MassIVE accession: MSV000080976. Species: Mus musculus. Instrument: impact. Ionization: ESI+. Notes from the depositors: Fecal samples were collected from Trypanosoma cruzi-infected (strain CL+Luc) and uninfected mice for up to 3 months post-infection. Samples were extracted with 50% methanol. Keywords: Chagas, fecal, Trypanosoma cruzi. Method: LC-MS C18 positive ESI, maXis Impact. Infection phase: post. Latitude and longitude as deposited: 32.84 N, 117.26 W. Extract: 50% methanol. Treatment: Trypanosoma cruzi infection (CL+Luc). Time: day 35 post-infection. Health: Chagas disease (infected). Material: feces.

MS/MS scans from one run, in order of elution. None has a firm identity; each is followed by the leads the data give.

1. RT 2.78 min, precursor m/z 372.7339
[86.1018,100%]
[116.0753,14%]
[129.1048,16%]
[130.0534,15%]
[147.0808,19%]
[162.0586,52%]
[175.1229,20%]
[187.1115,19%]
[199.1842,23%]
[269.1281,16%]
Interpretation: Unassigned.

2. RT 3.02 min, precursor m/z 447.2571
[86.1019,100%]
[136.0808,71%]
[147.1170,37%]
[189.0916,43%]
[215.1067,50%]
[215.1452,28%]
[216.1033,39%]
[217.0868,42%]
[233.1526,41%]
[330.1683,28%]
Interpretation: Not annotated.

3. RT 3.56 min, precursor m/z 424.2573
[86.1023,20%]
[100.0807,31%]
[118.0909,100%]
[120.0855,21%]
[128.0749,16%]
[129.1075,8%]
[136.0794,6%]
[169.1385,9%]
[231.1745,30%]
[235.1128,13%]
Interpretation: Ion formula probably C20H34N5O5+. Another ion of the same compound would help confirm this. Some main peaks are unassigned, so the spectrum may be mixed.

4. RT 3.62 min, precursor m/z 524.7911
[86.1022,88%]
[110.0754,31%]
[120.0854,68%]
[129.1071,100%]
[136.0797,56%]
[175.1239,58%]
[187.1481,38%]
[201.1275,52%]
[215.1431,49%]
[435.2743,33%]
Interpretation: Unassigned.

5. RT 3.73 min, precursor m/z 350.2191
[86.1011,24%]
[103.0591,7%] <C5H11S+>
[120.0854,100%] <C5H14NS+>
[121.0886,8%]
[137.0634,7%] <C5H13O2S+>
[146.0641,7%] <C6H12NOS+>
[157.1386,24%]
[166.0902,9%] <C6H16NO2S+>
[191.1227,10%]
[288.1274,7%]
Interpretation: Ion formula probably C20H32NO2S+. This scan alone may not settle the call.

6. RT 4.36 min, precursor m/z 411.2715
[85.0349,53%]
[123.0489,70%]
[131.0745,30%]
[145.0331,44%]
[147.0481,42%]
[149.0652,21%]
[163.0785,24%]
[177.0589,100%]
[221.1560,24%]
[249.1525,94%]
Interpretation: Unassigned.

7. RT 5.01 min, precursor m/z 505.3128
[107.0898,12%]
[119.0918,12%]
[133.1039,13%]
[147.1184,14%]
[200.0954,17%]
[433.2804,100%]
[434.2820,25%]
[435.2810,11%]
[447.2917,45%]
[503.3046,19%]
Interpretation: Fragments with one fitting formula: 147.1184 C11H15+.

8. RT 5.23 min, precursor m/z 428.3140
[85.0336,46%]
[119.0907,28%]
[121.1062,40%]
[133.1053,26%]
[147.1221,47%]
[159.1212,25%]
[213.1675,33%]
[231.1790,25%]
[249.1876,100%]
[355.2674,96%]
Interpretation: Not annotated.

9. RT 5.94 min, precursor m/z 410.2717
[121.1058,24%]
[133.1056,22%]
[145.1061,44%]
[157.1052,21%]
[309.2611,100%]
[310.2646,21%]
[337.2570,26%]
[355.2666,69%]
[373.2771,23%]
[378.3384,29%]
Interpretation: Candidate ion formulas, none certain: C23H40NO3S+, score 0.09.

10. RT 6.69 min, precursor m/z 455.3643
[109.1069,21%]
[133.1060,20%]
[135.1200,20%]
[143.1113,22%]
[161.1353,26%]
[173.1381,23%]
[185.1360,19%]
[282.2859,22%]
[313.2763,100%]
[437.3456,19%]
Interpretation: Unknown.

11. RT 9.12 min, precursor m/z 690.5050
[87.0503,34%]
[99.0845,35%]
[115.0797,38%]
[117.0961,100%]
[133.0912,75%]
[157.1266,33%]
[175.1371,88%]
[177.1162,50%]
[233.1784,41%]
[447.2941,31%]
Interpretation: Ion formula probably C33H72NO13+. The call may need more than this one scan. Some main peaks are unassigned, so the spectrum may be mixed.
